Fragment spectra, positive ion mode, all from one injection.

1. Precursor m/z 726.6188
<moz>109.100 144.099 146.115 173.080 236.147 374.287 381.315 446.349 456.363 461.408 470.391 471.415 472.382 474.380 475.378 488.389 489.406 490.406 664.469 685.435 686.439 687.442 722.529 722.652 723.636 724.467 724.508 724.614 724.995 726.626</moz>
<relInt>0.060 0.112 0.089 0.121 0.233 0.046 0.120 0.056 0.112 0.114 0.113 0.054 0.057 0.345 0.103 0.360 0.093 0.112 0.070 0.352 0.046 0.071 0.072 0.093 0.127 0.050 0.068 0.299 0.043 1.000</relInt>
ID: Tentative composition C43H84NO7+. It comes off at 13.3 min.

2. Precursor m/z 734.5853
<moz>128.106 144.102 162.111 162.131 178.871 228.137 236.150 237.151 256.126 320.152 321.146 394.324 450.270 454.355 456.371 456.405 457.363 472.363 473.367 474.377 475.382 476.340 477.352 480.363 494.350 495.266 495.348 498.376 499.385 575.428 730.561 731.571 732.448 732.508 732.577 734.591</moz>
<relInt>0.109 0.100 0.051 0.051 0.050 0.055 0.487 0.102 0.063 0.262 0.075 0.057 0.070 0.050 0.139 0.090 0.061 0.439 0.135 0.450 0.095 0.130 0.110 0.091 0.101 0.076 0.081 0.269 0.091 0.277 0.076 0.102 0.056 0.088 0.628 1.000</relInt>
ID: Tentative composition C42H81NNaO7+. This ion alone may not settle the call. It comes off at 13.2 min.
Peak assignments: 128.106 C7H14NO+; 144.102 C7H14NO2+; 162.111 C7H16NO3+; 236.150 C10H22NO5+; 456.405 C27H54NO4+; 457.363 C28H50NaO3+; 474.377 C26H52NO6+; 476.340 C26H47NNaO5+; 477.352 C27H50NaO5+; 494.350 C26H49NNaO6+; 575.428 C33H60NaO6+; 734.591 C42H81NNaO7+ (precursor)

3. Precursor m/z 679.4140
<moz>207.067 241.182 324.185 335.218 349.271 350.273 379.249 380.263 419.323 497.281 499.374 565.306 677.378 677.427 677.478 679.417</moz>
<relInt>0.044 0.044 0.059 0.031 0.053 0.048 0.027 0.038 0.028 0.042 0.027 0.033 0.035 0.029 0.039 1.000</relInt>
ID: Ion formula C39H60NaO8+; adduct and structure open. This ion alone may not settle the call. It comes off at 9.7 min.

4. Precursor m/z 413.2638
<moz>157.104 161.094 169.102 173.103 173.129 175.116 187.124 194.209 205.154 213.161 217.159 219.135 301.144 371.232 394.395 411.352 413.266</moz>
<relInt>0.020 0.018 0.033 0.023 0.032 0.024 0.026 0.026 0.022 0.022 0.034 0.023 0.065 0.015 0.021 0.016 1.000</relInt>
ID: Tentative composition C24H38NaO4+. This scan alone may not settle the call. It comes off at 11.3 min.
Peak assignments: 161.094 C9H14NaO+; 169.102 C13H13+; 205.154 C12H22NaO+; 217.159 C15H21O+; 219.135 C12H20NaO2+; 301.144 C16H22NaO4+; 413.266 C24H38NaO4+ (precursor)
Possible structures for C24H38O4 [M+Na]+ (probability): Dioctyl Phthalate, CCCCCCCCOC(=O)c1ccccc1C(=O)OCCCCCCCC (0.30); not listed (0.70)

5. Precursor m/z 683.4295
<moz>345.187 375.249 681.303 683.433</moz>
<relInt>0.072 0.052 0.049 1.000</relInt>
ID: Tentative composition C35H64NaO11+. This ion alone may not settle the call. It comes off at 7.5 min.

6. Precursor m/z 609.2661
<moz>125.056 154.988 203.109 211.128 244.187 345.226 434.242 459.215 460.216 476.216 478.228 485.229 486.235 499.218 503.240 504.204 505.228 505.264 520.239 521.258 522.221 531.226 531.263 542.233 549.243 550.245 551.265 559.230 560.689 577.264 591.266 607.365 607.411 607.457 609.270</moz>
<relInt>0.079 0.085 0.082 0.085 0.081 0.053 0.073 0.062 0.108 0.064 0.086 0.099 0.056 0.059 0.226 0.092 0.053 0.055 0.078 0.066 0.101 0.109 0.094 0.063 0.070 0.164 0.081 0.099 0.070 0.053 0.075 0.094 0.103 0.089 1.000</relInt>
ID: Tentative composition C32H42NaO10+. It comes off at 9.4 min.
Peak assignments: 125.056 C5H10NaO2+; 203.109 C13H15O2+; 211.128 C10H20NaO3+; 505.228 C30H33O7+; 505.264 C31H37O6+; 521.258 C31H37O7+; 531.263 C29H39O9+; 549.243 C30H38NaO8+; 609.270 C32H42NaO10+ (precursor)
Possible structures for C32H42O10 [M+Na]+ (probability): Isoyuanhuadine, C=C(C)C12OC3(C=CC=CCCCCC)OC1C1C4OC4(CO)C(O)C4(O)C(=O)C(C)=CC4C1(O3)C(C)C2OC(C)=O (0.15); not listed (0.85)

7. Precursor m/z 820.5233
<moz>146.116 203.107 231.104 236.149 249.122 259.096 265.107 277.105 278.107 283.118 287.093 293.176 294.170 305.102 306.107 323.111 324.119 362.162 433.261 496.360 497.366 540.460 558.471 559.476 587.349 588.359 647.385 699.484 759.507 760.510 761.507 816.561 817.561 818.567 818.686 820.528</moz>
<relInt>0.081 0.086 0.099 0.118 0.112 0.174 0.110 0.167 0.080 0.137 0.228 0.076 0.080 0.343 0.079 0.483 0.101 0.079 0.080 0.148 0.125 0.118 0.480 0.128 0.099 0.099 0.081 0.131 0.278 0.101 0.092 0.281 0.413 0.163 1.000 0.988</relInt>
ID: Tentative composition C44H76NaO12+. What was isolated is the M+1 isotope of that ion. It comes off at 12.6 min.

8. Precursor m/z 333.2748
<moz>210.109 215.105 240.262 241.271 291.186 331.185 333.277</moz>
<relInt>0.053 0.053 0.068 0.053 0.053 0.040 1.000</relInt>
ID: Ion formula C20H38NaO2+; adduct and structure open. This ion alone may not settle the call. It comes off at 12.1 min.

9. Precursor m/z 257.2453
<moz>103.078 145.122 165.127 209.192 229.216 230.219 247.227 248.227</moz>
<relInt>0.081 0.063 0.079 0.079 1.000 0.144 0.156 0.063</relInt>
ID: Tentatively Ethyl myristate, CCCCCCCCCCCCCC(=O)OCC or a related isomer (C16H32O2, [M+H]+). Class: Fatty Acyls. It comes off at 11.2 min.
Peak assignments: 145.122 C8H17O2+; 209.192 C14H25O+; 229.216 C14H29O2+
Possible structures for C16H32O2 [M+H]+ (probability): Ethyl myristate, CCCCCCCCCCCCCC(=O)OCC (0.69); not listed (0.31)

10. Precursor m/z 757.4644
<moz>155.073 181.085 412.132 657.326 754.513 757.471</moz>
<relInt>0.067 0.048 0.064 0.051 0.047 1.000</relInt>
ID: Tentative composition C38H70NaO13+. This ion alone may not settle the call. It comes off at 6.7 min.

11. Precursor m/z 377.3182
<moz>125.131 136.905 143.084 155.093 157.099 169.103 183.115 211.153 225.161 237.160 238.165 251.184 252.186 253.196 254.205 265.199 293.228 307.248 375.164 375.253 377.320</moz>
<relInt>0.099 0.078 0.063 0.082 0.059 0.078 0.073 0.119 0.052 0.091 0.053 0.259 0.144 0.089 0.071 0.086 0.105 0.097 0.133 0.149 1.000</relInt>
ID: Tentative composition C28H41+. It comes off at 13.5 min.

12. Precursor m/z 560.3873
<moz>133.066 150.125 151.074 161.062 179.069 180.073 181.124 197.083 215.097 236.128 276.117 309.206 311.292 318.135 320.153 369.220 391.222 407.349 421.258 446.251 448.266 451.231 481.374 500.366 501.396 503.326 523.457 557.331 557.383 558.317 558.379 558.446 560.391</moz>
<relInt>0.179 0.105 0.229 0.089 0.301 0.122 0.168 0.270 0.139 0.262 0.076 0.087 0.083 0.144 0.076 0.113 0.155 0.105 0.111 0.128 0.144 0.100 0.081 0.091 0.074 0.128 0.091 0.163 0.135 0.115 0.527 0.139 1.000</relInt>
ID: Tentative composition C31H55NNaO6+. This scan alone may not settle the call. It comes off at 11.1 min.
Peak assignments: 133.066 C9H9O+; 150.125 C8H17NNa+; 181.124 C11H17O2+; 311.292 C20H39O2+; 446.251 C23H37NNaO6+; 448.266 C23H39NNaO6+; 500.366 C29H51NNaO4+; 501.396 C30H54NaO4+; 560.391 C31H55NNaO6+ (precursor)

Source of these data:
Organism: Cyanobacteria
Mass spectrometer: maXis
Preparation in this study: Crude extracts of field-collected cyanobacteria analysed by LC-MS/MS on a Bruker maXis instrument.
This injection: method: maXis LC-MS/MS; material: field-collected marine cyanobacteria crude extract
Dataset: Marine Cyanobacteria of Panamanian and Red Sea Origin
Tags: cyanobacteria
